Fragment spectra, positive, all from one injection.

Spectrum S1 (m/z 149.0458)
102.033;75,
104.983;68 "C2HO5+",
115.000;348,
115.877;80,
115.998;68,
131.930;72,
133.013;999 "C4H5O5+",
134.012;352,
138.986;81
ID: Best ion formula, uncertain: C5H9O5+. Another ion of the same compound would help confirm this. Eluted at 474 s.

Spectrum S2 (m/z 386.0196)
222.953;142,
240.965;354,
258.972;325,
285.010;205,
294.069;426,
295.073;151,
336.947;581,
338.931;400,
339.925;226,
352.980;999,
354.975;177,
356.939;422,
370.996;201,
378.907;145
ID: Neutral losses: CH5N to 354.975. No formula scored well. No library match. Eluted at 525 s.

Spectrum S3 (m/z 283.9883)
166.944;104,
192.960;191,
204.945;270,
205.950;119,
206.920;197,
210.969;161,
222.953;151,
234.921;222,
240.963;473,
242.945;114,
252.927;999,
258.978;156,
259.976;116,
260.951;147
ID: Best ion formula, uncertain: C12H8Cl2NO3+. Some main peaks are unassigned, so the spectrum may be mixed. Eluted at 234 s.

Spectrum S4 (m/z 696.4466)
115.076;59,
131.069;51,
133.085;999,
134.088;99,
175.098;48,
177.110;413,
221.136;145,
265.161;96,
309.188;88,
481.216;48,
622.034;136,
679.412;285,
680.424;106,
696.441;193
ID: Candidate ion formulas, none certain: C34H67NO11P+ (83% of fragment height). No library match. Eluted at 518 s.

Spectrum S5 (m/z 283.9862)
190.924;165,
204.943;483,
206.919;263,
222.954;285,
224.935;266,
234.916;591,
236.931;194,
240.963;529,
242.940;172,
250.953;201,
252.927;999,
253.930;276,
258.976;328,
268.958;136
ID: Likely inorganic or metal-containing ion. Eluted at 476 s.

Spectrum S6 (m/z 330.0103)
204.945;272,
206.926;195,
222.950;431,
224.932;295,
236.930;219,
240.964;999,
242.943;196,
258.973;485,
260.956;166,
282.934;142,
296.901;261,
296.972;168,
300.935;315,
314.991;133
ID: Likely inorganic or metal-containing ion. Eluted at 473 s.

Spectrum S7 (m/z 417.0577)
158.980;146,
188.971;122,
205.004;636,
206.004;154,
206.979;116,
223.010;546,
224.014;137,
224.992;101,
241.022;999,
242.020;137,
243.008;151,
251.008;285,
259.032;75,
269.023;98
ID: Neutral losses: C6H8O6 to 241.022. Candidate ion formulas, none certain: C15H17N2O10S+ (97% of fragment height). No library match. Eluted at 530 s.

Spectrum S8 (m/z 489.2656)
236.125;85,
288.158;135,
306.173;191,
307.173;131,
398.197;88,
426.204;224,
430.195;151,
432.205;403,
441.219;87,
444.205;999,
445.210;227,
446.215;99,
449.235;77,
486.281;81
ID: Neutral losses: C2H7N to 444.205, C3H9N to 430.195. No formula scored well. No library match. Eluted at 487 s.

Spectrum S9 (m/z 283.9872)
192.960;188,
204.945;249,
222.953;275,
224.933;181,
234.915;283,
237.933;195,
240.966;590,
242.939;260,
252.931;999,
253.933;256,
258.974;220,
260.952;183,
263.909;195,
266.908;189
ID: Best ion formula, uncertain: C12H8Cl2NO3+. Some main peaks are unassigned, so the spectrum may be mixed. Eluted at 361 s.

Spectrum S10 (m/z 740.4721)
131.071;140 "C6H11O3+",
133.085;999 "C6H13O3+",
177.112;757 "C8H17O4+",
221.138;168 "C10H21O5+",
265.180;162 "C16H25O3+",
267.184;112,
397.242;92,
415.250;87 "C18H39O10+",
552.082;85,
622.048;84,
661.310;82,
723.438;281 "C32H67O17+",
724.433;148 "C31H66NO17+",
740.473;210
ID: [M+NH4]+ of C32H66O17; a weak lead is HO-PEG16-OH, OCCOCCOCCOCCOCCOCCOCCOCCOCCOCCOCCOCCOCCOCCOCCOCCO or something close to it. This scan alone may not settle the call. Eluted at 520 s.
Chance of each structure for C32H66O17 [M+NH4]+: HO-PEG16-OH, OCCOCCOCCOCCOCCOCCOCCOCCOCCOCCOCCOCCOCCOCCOCCOCCO 0.25; other 0.75

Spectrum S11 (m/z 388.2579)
133.085;999 "C6H13O3+",
134.089;166,
177.111;350 "C8H17O4+",
239.142;91,
258.976;85,
283.176;153 "C12H27O7+",
327.200;184 "C14H31O8+",
336.953;140,
338.932;191,
352.976;95,
354.970;143,
356.868;99,
371.226;329 "C16H35O9+",
372.226;130 "C15H34NO9+"
ID: [M+NH4]+ of C16H34O9; best candidate, uncertain: Octaethylene glycol, OCCOCCOCCOCCOCCOCCOCCOCCO. Eluted at 499 s.
Chance of each structure for C16H34O9 [M+NH4]+: Octaethylene glycol, OCCOCCOCCOCCOCCOCCOCCOCCO 0.50; other 0.50

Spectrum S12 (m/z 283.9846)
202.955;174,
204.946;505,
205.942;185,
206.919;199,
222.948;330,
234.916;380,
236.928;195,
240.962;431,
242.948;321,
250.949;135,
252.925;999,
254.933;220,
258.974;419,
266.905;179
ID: Likely inorganic or metal-containing ion. Eluted at 233 s.

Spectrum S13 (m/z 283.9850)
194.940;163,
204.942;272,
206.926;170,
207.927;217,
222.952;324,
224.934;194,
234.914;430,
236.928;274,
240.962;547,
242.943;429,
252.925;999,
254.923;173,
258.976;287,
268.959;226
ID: Likely inorganic or metal-containing ion. Eluted at 107 s.

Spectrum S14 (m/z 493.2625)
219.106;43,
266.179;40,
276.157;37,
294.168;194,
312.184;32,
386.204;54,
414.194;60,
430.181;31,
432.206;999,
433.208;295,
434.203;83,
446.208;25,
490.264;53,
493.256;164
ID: No formula scored well. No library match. Eluted at 486 s.

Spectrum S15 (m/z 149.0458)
100.911;47,
104.949;52,
105.978;52,
115.002;429 "C4H3O4+",
116.001;206,
116.981;36,
120.977;50,
133.014;999 "C4H5O5+",
134.011;93,
135.007;67
ID: Best ion formula, uncertain: C5H9O5+. Another ion of the same compound would help confirm this. Eluted at 504 s.

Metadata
Instrument: maXis
Material: viscosin
Run type: standard
Project: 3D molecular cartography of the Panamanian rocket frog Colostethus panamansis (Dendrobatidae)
Tags: Colostethus panamansis, 3D molecular cartography, skin-associated bacteria
